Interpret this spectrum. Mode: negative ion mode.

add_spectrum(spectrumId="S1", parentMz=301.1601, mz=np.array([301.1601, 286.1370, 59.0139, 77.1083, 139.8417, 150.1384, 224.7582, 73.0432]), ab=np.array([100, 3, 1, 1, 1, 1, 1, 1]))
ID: Low-mass fragments fit 59.0139 C2H3O2-. Ranked ion formulas (unconfirmed): C22H21O- 0.13. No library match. Collision energy 27.5.

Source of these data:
Species named by the depositors: Prunus persica
Acquired on: Q Exactive
Dataset: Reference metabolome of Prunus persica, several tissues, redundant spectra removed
